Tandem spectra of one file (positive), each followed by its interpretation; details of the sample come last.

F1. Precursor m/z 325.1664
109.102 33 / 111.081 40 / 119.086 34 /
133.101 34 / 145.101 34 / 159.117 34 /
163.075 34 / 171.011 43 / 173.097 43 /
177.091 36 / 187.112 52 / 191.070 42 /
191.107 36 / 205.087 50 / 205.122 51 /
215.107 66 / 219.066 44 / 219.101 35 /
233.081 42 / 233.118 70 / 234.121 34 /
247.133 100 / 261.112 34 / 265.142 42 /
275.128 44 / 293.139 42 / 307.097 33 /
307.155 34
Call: Likely formula C17H24O6 ([M+H]+, ion C17H25O6+). Confidence 0.86. Observed at 4.4 min.
Peaks: 109.102 C8H13+ | 111.081 C7H11O+ | 119.086 C9H11+ | 133.101 C10H13+ | 145.101 C11H13+ | 159.117 C12H15+ | 163.075 C10H11O2+ | 173.097 C12H13O+ | 177.091 C11H13O2+ | 187.112 C13H15O+ | 191.107 C12H15O2+ | 205.087 C12H13O3+ | 205.122 C13H17O2+ | 215.107 C14H15O2+ | 233.118 C14H17O3+ | 247.133 C15H19O3+ | 261.112 C15H17O4+ | 275.128 C16H19O4+ | 293.139 C16H21O5+ | 307.155 C17H23O5+

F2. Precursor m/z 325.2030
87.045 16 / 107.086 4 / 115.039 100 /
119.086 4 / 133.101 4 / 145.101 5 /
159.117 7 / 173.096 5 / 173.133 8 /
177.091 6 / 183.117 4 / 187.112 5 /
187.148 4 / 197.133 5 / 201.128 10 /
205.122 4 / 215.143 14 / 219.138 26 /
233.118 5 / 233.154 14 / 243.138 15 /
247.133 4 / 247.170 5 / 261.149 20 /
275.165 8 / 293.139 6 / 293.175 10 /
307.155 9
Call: Ion formula probably C18H29O5+. Confidence 0.60. Observed at 4.5 min.
Peaks: 87.045 C4H7O2+ | 107.086 C8H11+ | 115.039 C5H7O3+ | 119.086 C9H11+ | 145.101 C11H13+ | 159.117 C12H15+ | 173.096 C12H13O+ | 173.133 C13H17+ | 177.091 C11H13O2+ | 187.148 C14H19+ | 197.133 C15H17+ | 215.143 C15H19O+ | 219.138 C14H19O2+ | 233.154 C15H21O2+ | 243.138 C16H19O2+ | 247.133 C15H19O3+ | 247.170 C16H23O2+ | 261.149 C16H21O3+ | 275.165 C17H23O3+ | 293.175 C17H25O4+

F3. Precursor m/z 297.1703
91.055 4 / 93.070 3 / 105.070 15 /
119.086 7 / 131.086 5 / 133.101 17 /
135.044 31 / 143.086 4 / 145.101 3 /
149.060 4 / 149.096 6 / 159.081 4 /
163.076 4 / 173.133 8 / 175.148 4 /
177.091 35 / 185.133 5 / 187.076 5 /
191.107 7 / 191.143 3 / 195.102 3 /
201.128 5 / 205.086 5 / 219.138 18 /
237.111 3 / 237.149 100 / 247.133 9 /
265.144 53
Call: Likely formula C16H24O5 ([M+H]+, ion C16H25O5+). This scan alone may not settle the call. Confidence 0.74. Observed at 4.5 min.
Peaks: 105.070 C8H9+ | 119.086 C9H11+ | 131.086 C10H11+ | 133.101 C10H13+ | 135.044 C8H7O2+ | 143.086 C11H11+ | 149.096 C10H13O+ | 173.133 C13H17+ | 177.091 C11H13O2+ | 185.133 C14H17+ | 191.107 C12H15O2+ | 201.128 C14H17O+ | 219.138 C14H19O2+ | 237.149 C14H21O3+ | 247.133 C15H19O3+ | 265.144 C15H21O4+
Ranked candidates for C16H24O5 [M+H]+: COC1=C(C)C2CCC(C)C3CCC4(C)OOC23C(O1)O4 12% | CC1CCC2C(C)C(=O)OC3OC4(C)CCC1C32COO4 8% | something else 80%

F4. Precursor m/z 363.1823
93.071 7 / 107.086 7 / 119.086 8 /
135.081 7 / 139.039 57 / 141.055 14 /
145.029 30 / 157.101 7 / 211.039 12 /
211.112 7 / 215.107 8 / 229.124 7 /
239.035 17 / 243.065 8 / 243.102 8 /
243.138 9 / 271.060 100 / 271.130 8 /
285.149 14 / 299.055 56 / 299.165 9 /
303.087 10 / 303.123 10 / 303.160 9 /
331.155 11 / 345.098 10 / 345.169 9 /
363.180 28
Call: By mass alone: 157.101 C12H13+, 119.086 C9H11+, 107.086 C8H11+, 93.071 C7H9+. No formula scored well. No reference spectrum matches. Observed at 4.5 min.

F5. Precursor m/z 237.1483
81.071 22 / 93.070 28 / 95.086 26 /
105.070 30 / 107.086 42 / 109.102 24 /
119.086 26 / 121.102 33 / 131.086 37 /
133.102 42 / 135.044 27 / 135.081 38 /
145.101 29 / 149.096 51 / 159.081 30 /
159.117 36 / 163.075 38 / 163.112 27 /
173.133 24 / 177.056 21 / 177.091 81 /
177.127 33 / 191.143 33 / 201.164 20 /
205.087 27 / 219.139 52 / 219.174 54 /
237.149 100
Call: Likely formula C14H20O3 ([M+H]+, ion C14H21O3+). Confidence 0.80. Observed at 4.5 min.
Peaks: 81.071 C6H9+ | 93.070 C7H9+ | 95.086 C7H11+ | 105.070 C8H9+ | 107.086 C8H11+ | 109.102 C8H13+ | 119.086 C9H11+ | 121.102 C9H13+ | 131.086 C10H11+ | 133.102 C10H13+ | 135.044 C8H7O2+ | 135.081 C9H11O+ | 145.101 C11H13+ | 149.096 C10H13O+ | 159.081 C11H11O+ | 159.117 C12H15+ | 163.075 C10H11O2+ | 163.112 C11H15O+ | 173.133 C13H17+ | 177.091 C11H13O2+ | 177.127 C12H17O+ | 191.143 C13H19O+ | 219.139 C14H19O2+ | 237.149 C14H21O3+ precursor
Ranked candidates for C14H20O3 [M+H]+: CC(=O)C=C(C)C12OOC(C=C1C)CC2(C)C 17% | foedanolide, CCCCC1C(=O)C(C)=C(C)C12CCC(=O)O2 4% | something else 79%

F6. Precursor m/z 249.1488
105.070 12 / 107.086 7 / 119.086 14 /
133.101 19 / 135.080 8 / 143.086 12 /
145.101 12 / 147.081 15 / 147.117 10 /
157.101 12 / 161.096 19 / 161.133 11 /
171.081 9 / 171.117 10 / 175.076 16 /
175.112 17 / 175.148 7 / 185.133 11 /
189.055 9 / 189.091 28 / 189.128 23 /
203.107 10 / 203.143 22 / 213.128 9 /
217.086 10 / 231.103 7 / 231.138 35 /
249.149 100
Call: Likely formula C15H20O3 ([M+H]+, ion C15H21O3+). Likely class: Prenol lipids. Confidence 0.79. Observed at 4.6 min.
Peaks: 105.070 C8H9+ | 107.086 C8H11+ | 119.086 C9H11+ | 133.101 C10H13+ | 135.080 C9H11O+ | 143.086 C11H11+ | 145.101 C11H13+ | 147.081 C10H11O+ | 147.117 C11H15+ | 157.101 C12H13+ | 161.096 C11H13O+ | 161.133 C12H17+ | 171.081 C12H11O+ | 171.117 C13H15+ | 175.076 C11H11O2+ | 175.112 C12H15O+ | 175.148 C13H19+ | 185.133 C14H17+ | 189.128 C13H17O+ | 203.107 C13H15O2+ | 203.143 C14H19O+ | 213.128 C15H17O+ | 231.138 C15H19O2+ | 249.149 C15H21O3+ precursor

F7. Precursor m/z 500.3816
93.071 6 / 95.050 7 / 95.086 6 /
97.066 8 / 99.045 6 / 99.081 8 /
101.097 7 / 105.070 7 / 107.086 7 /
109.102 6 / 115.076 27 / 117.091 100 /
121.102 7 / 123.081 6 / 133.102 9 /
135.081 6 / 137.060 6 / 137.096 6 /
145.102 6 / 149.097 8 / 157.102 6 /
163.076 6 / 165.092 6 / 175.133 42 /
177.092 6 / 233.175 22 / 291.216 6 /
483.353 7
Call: [M+NH4]+ of C24H50O9; probably PPG (8), CC(O)COC(C)COC(C)COC(C)COC(C)COC(C)COC(C)COC(C)CO or a near isomer. Likely class: Organooxygen compounds. Confidence 0.80. Observed at 4.6 min.
Peaks: 93.071 C7H9+ | 95.050 C6H7O+ | 95.086 C7H11+ | 97.066 C6H9O+ | 99.045 C5H7O2+ | 99.081 C6H11O+ | 101.097 C6H13O+ | 105.070 C8H9+ | 107.086 C8H11+ | 109.102 C8H13+ | 115.076 C6H11O2+ | 117.091 C6H13O2+ | 121.102 C9H13+ | 123.081 C8H11O+ | 133.102 C10H13+ | 135.081 C9H11O+ | 137.060 C8H9O2+ | 137.096 C9H13O+ | 145.102 C11H13+ | 149.097 C10H13O+ | 157.102 C12H13+ | 163.076 C10H11O2+ | 165.092 C10H13O2+ | 175.133 C9H19O3+ | 177.092 C11H13O2+ | 233.175 C12H25O4+
Ranked candidates for C24H50O9 [M+NH4]+: PPG (8), CC(O)COC(C)COC(C)COC(C)COC(C)COC(C)COC(C)COC(C)CO 21% | something else 79%

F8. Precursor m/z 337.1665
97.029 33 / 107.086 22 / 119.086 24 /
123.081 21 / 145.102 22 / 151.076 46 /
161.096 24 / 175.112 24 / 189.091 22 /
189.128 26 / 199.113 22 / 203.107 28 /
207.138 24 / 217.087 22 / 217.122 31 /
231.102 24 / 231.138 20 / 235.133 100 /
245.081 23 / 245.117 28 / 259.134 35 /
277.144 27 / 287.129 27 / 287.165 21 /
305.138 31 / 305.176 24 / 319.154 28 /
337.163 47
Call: Composition C18H25O6+; not identified further. Confidence 1.00. Observed at 4.6 min.
Peaks: 97.029 C5H5O2+ | 107.086 C8H11+ | 119.086 C9H11+ | 123.081 C8H11O+ | 145.102 C11H13+ | 151.076 C9H11O2+ | 161.096 C11H13O+ | 175.112 C12H15O+ | 189.091 C12H13O2+ | 189.128 C13H17O+ | 199.113 C14H15O+ | 203.107 C13H15O2+ | 207.138 C13H19O2+ | 217.087 C13H13O3+ | 217.122 C14H17O2+ | 231.102 C14H15O3+ | 245.117 C15H17O3+ | 259.134 C16H19O3+ | 277.144 C16H21O4+ | 287.129 C17H19O4+ | 319.154 C18H23O5+ | 337.163 C18H25O6+ precursor

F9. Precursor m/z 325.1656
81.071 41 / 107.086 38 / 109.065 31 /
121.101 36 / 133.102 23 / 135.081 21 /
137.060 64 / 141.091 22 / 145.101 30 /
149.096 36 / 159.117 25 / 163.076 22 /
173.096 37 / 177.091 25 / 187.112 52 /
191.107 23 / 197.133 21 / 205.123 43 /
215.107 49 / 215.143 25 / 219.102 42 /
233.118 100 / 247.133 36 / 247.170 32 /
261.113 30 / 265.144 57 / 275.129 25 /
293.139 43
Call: Likely formula C17H24O6 ([M+H]+, ion C17H25O6+). Confidence 0.83. Observed at 4.7 min.
Peaks: 81.071 C6H9+ | 107.086 C8H11+ | 109.065 C7H9O+ | 121.101 C9H13+ | 133.102 C10H13+ | 135.081 C9H11O+ | 137.060 C8H9O2+ | 141.091 C8H13O2+ | 145.101 C11H13+ | 149.096 C10H13O+ | 159.117 C12H15+ | 163.076 C10H11O2+ | 173.096 C12H13O+ | 177.091 C11H13O2+ | 187.112 C13H15O+ | 191.107 C12H15O2+ | 197.133 C15H17+ | 205.123 C13H17O2+ | 215.107 C14H15O2+ | 219.102 C13H15O3+ | 233.118 C14H17O3+ | 247.133 C15H19O3+ | 247.170 C16H23O2+ | 261.113 C15H17O4+ | 265.144 C15H21O4+ | 275.129 C16H19O4+ | 293.139 C16H21O5+

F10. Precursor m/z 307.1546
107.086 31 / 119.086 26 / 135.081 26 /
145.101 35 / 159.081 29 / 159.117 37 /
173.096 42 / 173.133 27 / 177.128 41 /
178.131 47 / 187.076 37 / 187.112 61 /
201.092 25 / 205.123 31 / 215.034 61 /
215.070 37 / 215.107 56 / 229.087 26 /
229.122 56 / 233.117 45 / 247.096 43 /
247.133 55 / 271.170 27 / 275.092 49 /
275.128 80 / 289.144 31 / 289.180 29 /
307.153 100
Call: Neutral losses: C6H10O5 to 145.101. By mass alone: 173.133 C13H17+, 159.117 C12H15+, 145.101 C11H13+, 119.086 C9H11+, 107.086 C8H11+. No formula scored well. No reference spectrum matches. Observed at 4.7 min.

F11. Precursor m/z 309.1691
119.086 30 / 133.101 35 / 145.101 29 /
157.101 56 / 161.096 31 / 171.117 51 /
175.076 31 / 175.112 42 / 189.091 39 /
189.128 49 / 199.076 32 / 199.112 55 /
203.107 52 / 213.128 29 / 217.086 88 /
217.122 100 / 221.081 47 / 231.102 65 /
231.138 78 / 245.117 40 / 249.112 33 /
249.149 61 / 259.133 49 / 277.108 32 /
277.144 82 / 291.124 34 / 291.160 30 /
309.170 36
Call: Composition C17H25O5+; not identified further. Confidence 1.00. Observed at 4.7 min.
Peaks: 119.086 C9H11+ | 133.101 C10H13+ | 145.101 C11H13+ | 157.101 C12H13+ | 161.096 C11H13O+ | 171.117 C13H15+ | 175.076 C11H11O2+ | 175.112 C12H15O+ | 189.091 C12H13O2+ | 189.128 C13H17O+ | 199.112 C14H15O+ | 203.107 C13H15O2+ | 213.128 C15H17O+ | 221.081 C12H13O4+ | 231.102 C14H15O3+ | 249.149 C15H21O3+ | 259.133 C16H19O3+ | 277.144 C16H21O4+ | 291.160 C17H23O4+ | 309.170 C17H25O5+ precursor

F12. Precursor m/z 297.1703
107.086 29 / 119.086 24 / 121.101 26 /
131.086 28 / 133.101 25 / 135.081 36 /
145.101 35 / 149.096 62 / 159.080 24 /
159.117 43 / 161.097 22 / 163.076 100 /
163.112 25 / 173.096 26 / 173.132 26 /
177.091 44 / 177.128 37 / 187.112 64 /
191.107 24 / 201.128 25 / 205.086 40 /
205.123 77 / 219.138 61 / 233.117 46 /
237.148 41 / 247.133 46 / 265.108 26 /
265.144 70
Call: Likely formula C16H24O5 ([M+H]+, ion C16H25O5+). Confidence 0.88. Observed at 4.8 min.
Peaks: 107.086 C8H11+ | 119.086 C9H11+ | 121.101 C9H13+ | 131.086 C10H11+ | 133.101 C10H13+ | 135.081 C9H11O+ | 145.101 C11H13+ | 149.096 C10H13O+ | 159.080 C11H11O+ | 159.117 C12H15+ | 161.097 C11H13O+ | 163.076 C10H11O2+ | 163.112 C11H15O+ | 173.132 C13H17+ | 177.091 C11H13O2+ | 177.128 C12H17O+ | 187.112 C13H15O+ | 191.107 C12H15O2+ | 201.128 C14H17O+ | 205.123 C13H17O2+ | 219.138 C14H19O2+ | 233.117 C14H17O3+ | 247.133 C15H19O3+ | 265.144 C15H21O4+

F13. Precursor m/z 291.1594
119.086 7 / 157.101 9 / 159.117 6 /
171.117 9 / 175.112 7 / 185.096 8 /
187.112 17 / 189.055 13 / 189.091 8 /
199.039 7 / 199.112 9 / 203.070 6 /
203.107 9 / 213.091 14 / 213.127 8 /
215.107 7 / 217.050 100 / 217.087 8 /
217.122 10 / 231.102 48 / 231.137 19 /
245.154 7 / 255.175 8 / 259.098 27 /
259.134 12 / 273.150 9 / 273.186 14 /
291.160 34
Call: Composition C17H23O4+; not identified further. Observed at 4.8 min.

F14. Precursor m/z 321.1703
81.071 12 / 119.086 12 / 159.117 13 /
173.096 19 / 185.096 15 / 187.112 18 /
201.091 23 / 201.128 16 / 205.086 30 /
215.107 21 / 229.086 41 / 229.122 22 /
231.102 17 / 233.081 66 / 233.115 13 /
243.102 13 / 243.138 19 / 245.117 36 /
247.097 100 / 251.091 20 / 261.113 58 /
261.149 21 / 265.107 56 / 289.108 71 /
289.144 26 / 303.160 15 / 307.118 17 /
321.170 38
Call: Ion formula probably C18H25O5+. Confidence 0.79. Observed at 4.8 min.
Peaks: 81.071 C6H9+ | 119.086 C9H11+ | 159.117 C12H15+ | 173.096 C12H13O+ | 185.096 C13H13O+ | 187.112 C13H15O+ | 201.091 C13H13O2+ | 201.128 C14H17O+ | 205.086 C12H13O3+ | 215.107 C14H15O2+ | 233.081 C13H13O4+ | 243.102 C15H15O3+ | 245.117 C15H17O3+ | 247.097 C14H15O4+ | 261.113 C15H17O4+ | 261.149 C16H21O3+ | 265.107 C14H17O5+ | 289.144 C17H21O4+ | 303.160 C18H23O4+ | 321.170 C18H25O5+ precursor

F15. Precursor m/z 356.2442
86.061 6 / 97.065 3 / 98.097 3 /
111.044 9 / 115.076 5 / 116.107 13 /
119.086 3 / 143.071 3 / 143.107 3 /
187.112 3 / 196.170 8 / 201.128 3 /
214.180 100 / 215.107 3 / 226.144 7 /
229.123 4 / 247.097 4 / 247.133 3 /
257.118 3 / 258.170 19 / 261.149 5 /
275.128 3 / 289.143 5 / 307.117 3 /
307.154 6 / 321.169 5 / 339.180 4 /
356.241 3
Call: Ion formula probably C19H34NO5+. Confidence 0.65. Observed at 4.8 min.
Peaks: 86.061 C4H8NO+ | 111.044 C6H7O2+ | 115.076 C6H11O2+ | 116.107 C6H14NO+ | 196.170 C12H22NO+ | 214.180 C12H24NO2+ | 226.144 C12H20NO3+ | 258.170 C13H24NO4+ | 261.149 C16H21O3+ | 356.241 C19H34NO5+ precursor

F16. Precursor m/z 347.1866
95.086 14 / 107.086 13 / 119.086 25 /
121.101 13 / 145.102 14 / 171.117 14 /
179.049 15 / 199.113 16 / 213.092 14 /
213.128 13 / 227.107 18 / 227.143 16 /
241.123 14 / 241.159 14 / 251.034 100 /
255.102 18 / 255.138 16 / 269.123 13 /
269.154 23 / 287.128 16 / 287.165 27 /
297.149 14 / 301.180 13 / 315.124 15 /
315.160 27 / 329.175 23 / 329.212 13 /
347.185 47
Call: Composition C20H27O5+; not identified further. Confidence 0.99. Observed at 4.9 min.
Peaks: 95.086 C7H11+ | 107.086 C8H11+ | 119.086 C9H11+ | 121.101 C9H13+ | 145.102 C11H13+ | 171.117 C13H15+ | 179.049 C13H7O+ | 199.113 C14H15O+ | 213.092 C14H13O2+ | 213.128 C15H17O+ | 227.107 C15H15O2+ | 241.123 C16H17O2+ | 241.159 C17H21O+ | 269.154 C18H21O2+ | 287.128 C17H19O4+ | 287.165 C18H23O3+ | 297.149 C19H21O3+ | 301.180 C19H25O3+ | 315.160 C19H23O4+ | 329.175 C20H25O4+ | 347.185 C20H27O5+ precursor

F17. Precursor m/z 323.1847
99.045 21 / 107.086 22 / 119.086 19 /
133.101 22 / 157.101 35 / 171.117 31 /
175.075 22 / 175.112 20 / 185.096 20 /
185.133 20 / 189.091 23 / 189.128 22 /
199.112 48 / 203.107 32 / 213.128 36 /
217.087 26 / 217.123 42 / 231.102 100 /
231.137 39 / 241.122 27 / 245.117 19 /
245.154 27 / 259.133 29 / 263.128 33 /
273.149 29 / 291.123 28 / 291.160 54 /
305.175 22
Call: Ion formula probably C18H27O5+. Confidence 0.82. Observed at 4.9 min.
Peaks: 99.045 C5H7O2+ | 107.086 C8H11+ | 119.086 C9H11+ | 133.101 C10H13+ | 157.101 C12H13+ | 171.117 C13H15+ | 175.075 C11H11O2+ | 175.112 C12H15O+ | 185.133 C14H17+ | 189.091 C12H13O2+ | 189.128 C13H17O+ | 203.107 C13H15O2+ | 213.128 C15H17O+ | 217.123 C14H17O2+ | 241.122 C16H17O2+ | 245.117 C15H17O3+ | 245.154 C16H21O2+ | 273.149 C17H21O3+ | 291.160 C17H23O4+ | 305.175 C18H25O4+

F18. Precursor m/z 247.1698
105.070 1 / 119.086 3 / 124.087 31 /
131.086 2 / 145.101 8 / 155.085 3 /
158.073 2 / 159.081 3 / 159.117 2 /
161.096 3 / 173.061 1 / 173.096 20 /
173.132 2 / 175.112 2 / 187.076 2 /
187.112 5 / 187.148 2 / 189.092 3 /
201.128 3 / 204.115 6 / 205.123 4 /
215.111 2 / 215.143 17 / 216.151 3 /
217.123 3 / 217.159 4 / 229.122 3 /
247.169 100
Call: Composition C16H23O2+; not identified further. Confidence 0.99. Observed at 4.9 min.
Peaks: 105.070 C8H9+ | 119.086 C9H11+ | 131.086 C10H11+ | 145.101 C11H13+ | 159.081 C11H11O+ | 159.117 C12H15+ | 161.096 C11H13O+ | 173.096 C12H13O+ | 175.112 C12H15O+ | 187.112 C13H15O+ | 187.148 C14H19+ | 189.092 C12H13O2+ | 201.128 C14H17O+ | 204.115 C13H16O2+• | 205.123 C13H17O2+ | 215.143 C15H19O+ | 216.151 C15H20O+• | 217.123 C14H17O2+ | 217.159 C15H21O+ | 247.169 C16H23O2+ precursor

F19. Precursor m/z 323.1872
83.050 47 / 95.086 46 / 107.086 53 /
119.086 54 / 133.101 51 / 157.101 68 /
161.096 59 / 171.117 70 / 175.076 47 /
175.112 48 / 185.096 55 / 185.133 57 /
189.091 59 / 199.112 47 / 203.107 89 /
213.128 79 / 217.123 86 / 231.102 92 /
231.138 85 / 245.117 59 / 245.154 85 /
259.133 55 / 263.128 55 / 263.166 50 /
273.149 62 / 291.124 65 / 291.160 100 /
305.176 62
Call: Ion formula probably C18H27O5+. Confidence 0.82. Observed at 5.0 min.
Peaks: 83.050 C5H7O+ | 95.086 C7H11+ | 107.086 C8H11+ | 119.086 C9H11+ | 133.101 C10H13+ | 157.101 C12H13+ | 161.096 C11H13O+ | 171.117 C13H15+ | 175.076 C11H11O2+ | 175.112 C12H15O+ | 185.133 C14H17+ | 189.091 C12H13O2+ | 203.107 C13H15O2+ | 213.128 C15H17O+ | 217.123 C14H17O2+ | 231.138 C15H19O2+ | 245.117 C15H17O3+ | 245.154 C16H21O2+ | 259.133 C16H19O3+ | 263.128 C15H19O4+ | 263.166 C16H23O3+ | 273.149 C17H21O3+ | 291.160 C17H23O4+ | 305.176 C18H25O4+

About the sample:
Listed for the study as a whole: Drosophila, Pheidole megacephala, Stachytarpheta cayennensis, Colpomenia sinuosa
Mass spectrometer: Q Exactive
Preparation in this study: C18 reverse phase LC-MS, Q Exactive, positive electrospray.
Sample metadata: material: seawater dissolved organic matter; latitude and longitude as deposited: 21.63 N, 158.05 W; method: C18 reverse phase, positive mode, Q Exactive; extract: methanol (100%)
Title: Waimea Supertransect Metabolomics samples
